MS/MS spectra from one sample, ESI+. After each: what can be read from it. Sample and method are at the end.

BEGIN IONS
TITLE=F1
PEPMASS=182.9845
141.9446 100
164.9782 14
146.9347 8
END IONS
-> Likely inorganic or metal-containing ion. A better scan would help confirm this. Confidence 0.78. The spectrum may be mixed. RT = 354 s CE 35.

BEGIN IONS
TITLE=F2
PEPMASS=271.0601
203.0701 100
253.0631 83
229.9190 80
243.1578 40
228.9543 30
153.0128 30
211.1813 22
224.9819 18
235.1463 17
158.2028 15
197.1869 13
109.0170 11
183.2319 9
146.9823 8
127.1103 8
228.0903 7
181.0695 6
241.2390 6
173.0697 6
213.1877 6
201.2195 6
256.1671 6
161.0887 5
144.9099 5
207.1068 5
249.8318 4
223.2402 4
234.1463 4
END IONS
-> Best ion formula, uncertain: C15H11O5+. Some main peaks are unassigned, so the spectrum may be mixed. RT = 382 s CE 35.

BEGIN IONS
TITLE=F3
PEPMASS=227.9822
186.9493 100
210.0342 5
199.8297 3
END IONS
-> Likely inorganic or metal-containing ion. A better scan would help confirm this. Confidence 0.78. RT = 363 s CE 35.

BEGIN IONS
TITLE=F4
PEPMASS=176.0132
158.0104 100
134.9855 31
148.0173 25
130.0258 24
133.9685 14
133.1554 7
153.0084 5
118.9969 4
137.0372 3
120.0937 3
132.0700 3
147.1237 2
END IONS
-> Likely inorganic or metal-containing ion. A better scan would help confirm this. Confidence 0.78. RT = 355 s CE 35.

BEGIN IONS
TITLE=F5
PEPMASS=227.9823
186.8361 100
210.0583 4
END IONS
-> Likely inorganic or metal-containing ion. Confidence 0.65. RT = 388 s CE 35.

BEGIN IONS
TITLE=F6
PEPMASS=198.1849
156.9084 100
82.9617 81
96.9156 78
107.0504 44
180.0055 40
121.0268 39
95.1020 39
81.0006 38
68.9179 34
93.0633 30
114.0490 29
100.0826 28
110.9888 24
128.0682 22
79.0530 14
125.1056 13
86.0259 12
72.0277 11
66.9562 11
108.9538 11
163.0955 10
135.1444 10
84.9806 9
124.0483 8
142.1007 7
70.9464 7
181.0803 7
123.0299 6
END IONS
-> Best ion formula, uncertain: C12H24NO+. Some main peaks are unassigned, so the spectrum may be mixed. RT = 369 s CE 35.

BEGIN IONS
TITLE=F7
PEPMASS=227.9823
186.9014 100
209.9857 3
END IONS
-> Likely inorganic or metal-containing ion. Confidence 0.65. RT = 417 s CE 35.

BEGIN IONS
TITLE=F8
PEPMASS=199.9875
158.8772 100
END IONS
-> Likely inorganic or metal-containing ion. A better scan would help confirm this. Confidence 0.78. RT = 365 s CE 35.

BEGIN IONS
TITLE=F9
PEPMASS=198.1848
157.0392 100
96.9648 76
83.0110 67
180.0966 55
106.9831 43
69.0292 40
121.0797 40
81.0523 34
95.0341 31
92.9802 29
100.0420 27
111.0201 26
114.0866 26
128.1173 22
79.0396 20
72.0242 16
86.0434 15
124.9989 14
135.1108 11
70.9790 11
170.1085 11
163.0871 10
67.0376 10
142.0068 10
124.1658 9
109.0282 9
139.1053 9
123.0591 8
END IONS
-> Best ion formula, uncertain: C12H24NO+. Some main peaks are unassigned, so the spectrum may be mixed. The spectrum may be mixed. RT = 314 s CE 35.

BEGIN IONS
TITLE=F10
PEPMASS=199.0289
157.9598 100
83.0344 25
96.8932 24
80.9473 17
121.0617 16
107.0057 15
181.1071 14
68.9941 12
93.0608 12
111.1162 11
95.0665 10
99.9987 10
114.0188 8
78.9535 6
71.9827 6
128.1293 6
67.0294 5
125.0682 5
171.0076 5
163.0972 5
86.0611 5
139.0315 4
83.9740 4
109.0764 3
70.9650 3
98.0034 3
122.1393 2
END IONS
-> Small ions: 67.0294 C3H3N2+. RT = 318 s CE 35.

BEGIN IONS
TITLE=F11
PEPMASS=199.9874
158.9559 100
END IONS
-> Likely inorganic or metal-containing ion. A better scan would help confirm this. Confidence 0.78. The spectrum may be mixed. RT = 413 s CE 35.

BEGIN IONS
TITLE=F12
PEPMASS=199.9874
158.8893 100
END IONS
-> Likely inorganic or metal-containing ion. A better scan would help confirm this. Confidence 0.78. RT = 338 s CE 35.

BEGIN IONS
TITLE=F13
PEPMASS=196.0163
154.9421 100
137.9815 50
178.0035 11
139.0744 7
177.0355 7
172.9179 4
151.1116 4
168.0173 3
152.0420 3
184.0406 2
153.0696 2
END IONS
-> Likely inorganic or metal-containing ion. A better scan would help confirm this. Confidence 0.78. The spectrum may be mixed. RT = 337 s CE 35.

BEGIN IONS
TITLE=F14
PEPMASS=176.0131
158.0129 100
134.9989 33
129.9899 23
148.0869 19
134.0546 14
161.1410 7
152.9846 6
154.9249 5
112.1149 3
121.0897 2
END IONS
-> Likely inorganic or metal-containing ion. A better scan would help confirm this. Confidence 0.78. The spectrum may be mixed. RT = 389 s CE 35.

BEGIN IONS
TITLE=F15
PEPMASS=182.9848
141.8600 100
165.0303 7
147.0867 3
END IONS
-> Likely inorganic or metal-containing ion. A better scan would help confirm this. Confidence 0.78. RT = 404 s CE 35.

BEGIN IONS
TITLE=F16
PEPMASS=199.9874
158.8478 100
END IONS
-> Likely inorganic or metal-containing ion. A better scan would help confirm this. Confidence 0.78. RT = 436 s CE 35.

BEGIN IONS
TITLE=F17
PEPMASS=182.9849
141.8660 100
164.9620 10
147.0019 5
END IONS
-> Likely inorganic or metal-containing ion. Confidence 0.65. The spectrum may be mixed. RT = 377 s CE 35.

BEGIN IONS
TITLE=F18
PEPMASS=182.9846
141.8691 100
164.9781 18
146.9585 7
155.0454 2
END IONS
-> Likely inorganic or metal-containing ion. Confidence 0.65. The spectrum may be mixed. RT = 330 s CE 35.

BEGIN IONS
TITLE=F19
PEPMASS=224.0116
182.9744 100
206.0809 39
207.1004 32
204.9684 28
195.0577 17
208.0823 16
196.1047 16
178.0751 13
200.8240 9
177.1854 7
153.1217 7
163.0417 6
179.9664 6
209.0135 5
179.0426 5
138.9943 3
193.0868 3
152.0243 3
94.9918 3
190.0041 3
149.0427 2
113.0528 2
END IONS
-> Likely inorganic or metal-containing ion. A better scan would help confirm this. Confidence 0.78. RT = 322 s CE 35.

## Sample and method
Listed for the study as a whole: Petroselinum crispum, blank sample
Instrument: LTQ-FT (Thermo Fisher Scientific)
This injection: tissue: root; organism: Petroselinum crispum; treatment: cultivation shelf grown; cultivar: Paramount
Dataset: LC-MS analysis of parsley
